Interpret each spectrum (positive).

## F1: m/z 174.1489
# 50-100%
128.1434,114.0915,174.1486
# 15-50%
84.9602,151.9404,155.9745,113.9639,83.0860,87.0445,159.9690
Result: Likely formula C9H19NO2 ([M+H]+, ion C9H20NO2+). tR 11.1 min.

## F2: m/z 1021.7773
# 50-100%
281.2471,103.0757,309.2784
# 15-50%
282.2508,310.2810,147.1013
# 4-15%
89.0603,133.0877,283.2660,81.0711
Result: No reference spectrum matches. Formula: undetermined. Fragments with one fitting formula: 89.0603 C4H9O2+, 81.0711 C6H9+. tR 9.1 min.

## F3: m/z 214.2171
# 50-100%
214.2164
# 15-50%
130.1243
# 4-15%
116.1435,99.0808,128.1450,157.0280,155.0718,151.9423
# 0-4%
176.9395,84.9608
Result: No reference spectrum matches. Formula candidates: C13H28NO+ 0.52. Top candidate: [M+H]+ of C13H27NO. If C13H28NO+: fragment formulas: 130.1243 C7H16NO+, 128.1450 C8H18N+, 116.1435 C7H18N+, 99.0808 C6H11O+. tR 7.4 min.

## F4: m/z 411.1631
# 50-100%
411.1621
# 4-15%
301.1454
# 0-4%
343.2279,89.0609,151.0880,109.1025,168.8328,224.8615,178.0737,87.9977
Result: Best ion formula, uncertain: C18H28NaO9+. This ion alone may not settle the call. tR 7.3 min.

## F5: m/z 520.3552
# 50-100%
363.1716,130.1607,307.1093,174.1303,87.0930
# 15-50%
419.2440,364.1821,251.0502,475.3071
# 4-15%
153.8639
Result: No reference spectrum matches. Formula: undetermined. Fragments with one fitting formula: 130.1607 C8H20N+, 87.0930 C4H11N2+. tR 8.5 min.

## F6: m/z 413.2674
# 50-100%
413.2639 [C24H38NaO4+ (precursor)],119.0856 [C9H11+]
# 15-50%
327.2269
# 4-15%
301.1415 [C16H22NaO4+],90.9779 [C3NaO2+],373.2396,345.2446,189.0190
# 0-4%
302.1463,345.2055
Result: Likely formula C24H38O4 ([M+Na]+, ion C24H38NaO4+). Likely class: Benzene and substituted derivatives. tR 8.2 min.
Structure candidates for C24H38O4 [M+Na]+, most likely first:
Bis(2-ethylhexyl) terephthalate, CCCCC(CC)COC(=O)c1ccc(C(=O)OCC(CC)CCCC)cc1, p=0.30
dioctyl benzene-1,4-dicarboxylate, CCCCCCCCOC(=O)c1ccc(C(=O)OCCCCCCCC)cc1, p=0.14
bis(2-ethylhexyl) benzene-1,3-dicarboxylate, CCCCC(CC)COC(=O)c1cccc(C(=O)OCC(CC)CCCC)c1, p=0.04
none of these, p=0.52

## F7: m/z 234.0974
# 50-100%
188.0915 [C8H14NO4+ (CH2O2 lost)],173.0807 [C8H13O4+ (CH3NO2 lost)]
# 15-50%
234.0970 [C9H16NO6+ (precursor)],217.1102,155.0723 [C8H11O3+ (CH5NO3 lost)],111.0443 [C6H7O2+],179.1069,101.0612 [C5H9O2+]
# 4-15%
189.0974,171.0668 [C8H11O4+ (CH5NO2 lost)]
Result: Likely formula C9H15NO6 ([M+H]+, ion C9H16NO6+). tR 8.3 min.

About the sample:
Species: Homo sapiens
Instrument: Q Exactive
Study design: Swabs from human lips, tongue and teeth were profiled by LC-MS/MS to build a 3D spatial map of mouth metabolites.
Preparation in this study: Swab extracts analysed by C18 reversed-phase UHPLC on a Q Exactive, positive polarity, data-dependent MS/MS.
Material: mouth swab
Method: C18 RP-UHPLC, Q Exactive, positive mode
Study: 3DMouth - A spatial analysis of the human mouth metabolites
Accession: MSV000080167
